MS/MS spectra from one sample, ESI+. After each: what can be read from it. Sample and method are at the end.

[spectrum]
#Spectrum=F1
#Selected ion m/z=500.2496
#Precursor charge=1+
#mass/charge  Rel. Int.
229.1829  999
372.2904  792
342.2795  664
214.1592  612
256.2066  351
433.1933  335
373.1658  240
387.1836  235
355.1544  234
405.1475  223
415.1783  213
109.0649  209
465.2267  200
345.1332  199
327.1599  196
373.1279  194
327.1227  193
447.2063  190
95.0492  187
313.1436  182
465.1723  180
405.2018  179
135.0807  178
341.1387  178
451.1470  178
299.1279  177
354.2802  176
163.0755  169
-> Peaks explained: 256.2066 C18H26N+, 214.1592 C15H20N+. Best ion formula, uncertain: C24H38NO10+. tR 7.4 min.

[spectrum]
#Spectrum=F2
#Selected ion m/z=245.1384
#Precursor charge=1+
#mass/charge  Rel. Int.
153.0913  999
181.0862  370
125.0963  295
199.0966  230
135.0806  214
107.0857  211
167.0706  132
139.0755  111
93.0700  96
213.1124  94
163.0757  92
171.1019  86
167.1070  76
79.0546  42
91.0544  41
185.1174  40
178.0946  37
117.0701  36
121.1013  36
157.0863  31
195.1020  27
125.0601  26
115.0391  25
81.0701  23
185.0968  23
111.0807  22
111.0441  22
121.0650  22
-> Fragment formulas: 199.0966 C10H15O4+, 181.0862 C10H13O3+, 153.0913 C9H13O2+, 135.0806 C9H11O+, 125.0963 C8H13O+, 107.0857 C8H11+. [M+H]+ of C12H20O5; a weak lead is dimethyl 4-oxodecanedioate, COC(=O)CCCCCC(=O)CCC(=O)OC or something close to it. tR 7.3 min.
Structure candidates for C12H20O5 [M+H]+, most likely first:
  dimethyl 4-oxodecanedioate, COC(=O)CCCCCC(=O)CCC(=O)OC (38%)
  dimethyl 5-oxodecanedioate, COC(=O)CCCCC(=O)CCCC(=O)OC (4%)
  dimethyl 2-(3-oxobutyl)hexanedioate, COC(=O)CCCC(CCC(C)=O)C(=O)OC (3%)
  none of these (55%)

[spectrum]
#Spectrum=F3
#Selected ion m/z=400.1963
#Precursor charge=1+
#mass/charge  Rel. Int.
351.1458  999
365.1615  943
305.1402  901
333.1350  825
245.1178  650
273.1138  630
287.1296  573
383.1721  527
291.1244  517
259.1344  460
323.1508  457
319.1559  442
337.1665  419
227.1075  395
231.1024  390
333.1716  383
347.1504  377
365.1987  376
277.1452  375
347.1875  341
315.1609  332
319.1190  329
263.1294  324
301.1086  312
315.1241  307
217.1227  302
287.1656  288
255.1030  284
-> Fragments: 347.1504 C19H23O6+, 319.1190 C17H19O6+, 315.1241 C18H19O5+. Ion C19H30NO8+, likely [M+NH4]+ of C19H26O8; structure open. tR 7.4 min.

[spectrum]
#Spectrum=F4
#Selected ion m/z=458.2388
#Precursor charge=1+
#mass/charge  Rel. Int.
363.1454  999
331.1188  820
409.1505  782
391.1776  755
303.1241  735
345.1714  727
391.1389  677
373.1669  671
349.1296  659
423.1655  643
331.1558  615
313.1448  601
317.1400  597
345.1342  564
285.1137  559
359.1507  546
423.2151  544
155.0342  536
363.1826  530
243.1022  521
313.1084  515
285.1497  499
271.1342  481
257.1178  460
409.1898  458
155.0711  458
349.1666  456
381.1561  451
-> Fragments: 363.1454 C19H23O7+, 345.1342 C19H21O6+, 313.1448 C19H21O4+, 155.0342 C7H7O4+. Ion C22H36NO9+, likely [M+NH4]+ of C22H32O9; structure open. tR 7.4 min.

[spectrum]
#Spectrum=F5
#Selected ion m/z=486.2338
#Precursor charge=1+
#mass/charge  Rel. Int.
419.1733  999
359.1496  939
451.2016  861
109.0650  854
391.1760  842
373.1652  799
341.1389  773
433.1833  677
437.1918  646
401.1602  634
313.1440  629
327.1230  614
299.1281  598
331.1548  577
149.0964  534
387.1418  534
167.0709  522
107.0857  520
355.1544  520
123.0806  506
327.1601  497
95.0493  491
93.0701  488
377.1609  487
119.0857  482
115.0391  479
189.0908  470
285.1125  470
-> Peaks explained: 391.1760 C21H27O7+, 373.1652 C21H25O6+, 359.1496 C20H23O6+, 109.0650 C7H9O+. Ion C23H36NO10+, likely [M+NH4]+ of C23H32O10; structure open. tR 7.3 min.

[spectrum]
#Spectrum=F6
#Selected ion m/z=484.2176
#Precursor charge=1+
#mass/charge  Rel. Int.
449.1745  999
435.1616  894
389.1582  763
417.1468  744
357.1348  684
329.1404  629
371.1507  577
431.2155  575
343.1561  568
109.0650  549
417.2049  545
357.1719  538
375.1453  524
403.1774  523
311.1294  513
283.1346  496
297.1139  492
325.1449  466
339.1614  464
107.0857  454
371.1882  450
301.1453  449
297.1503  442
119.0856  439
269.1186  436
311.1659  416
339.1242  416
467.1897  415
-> Main product ions: 357.1348 C20H21O6+, 109.0650 C7H9O+. The ion is C23H34NO10+. tR 7.4 min.

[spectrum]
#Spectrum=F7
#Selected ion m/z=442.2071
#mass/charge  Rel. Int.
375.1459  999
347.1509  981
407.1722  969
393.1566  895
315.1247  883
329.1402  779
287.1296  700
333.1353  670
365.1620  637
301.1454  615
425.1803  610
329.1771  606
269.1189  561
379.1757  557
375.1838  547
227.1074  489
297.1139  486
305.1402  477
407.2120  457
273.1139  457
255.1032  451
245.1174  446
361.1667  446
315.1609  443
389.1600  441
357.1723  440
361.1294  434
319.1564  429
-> Main product ions: 425.1803 C21H29O9+, 379.1757 C20H27O7+, 227.1074 C15H15O2+. Ion C21H32NO9+, likely [M+NH4]+ of C21H28O9; structure open. tR 7.4 min.

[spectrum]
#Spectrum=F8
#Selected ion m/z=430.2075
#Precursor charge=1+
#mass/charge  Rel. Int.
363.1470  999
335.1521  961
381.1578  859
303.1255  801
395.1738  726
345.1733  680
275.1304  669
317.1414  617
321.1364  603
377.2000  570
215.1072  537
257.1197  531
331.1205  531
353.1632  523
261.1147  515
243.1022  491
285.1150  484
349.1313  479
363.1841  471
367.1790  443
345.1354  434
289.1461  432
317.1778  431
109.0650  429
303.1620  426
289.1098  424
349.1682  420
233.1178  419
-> The ion is C20H32NO9+. This scan alone may not settle the call. tR 7.5 min.

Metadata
Acquired on: Q Exactive
Preparation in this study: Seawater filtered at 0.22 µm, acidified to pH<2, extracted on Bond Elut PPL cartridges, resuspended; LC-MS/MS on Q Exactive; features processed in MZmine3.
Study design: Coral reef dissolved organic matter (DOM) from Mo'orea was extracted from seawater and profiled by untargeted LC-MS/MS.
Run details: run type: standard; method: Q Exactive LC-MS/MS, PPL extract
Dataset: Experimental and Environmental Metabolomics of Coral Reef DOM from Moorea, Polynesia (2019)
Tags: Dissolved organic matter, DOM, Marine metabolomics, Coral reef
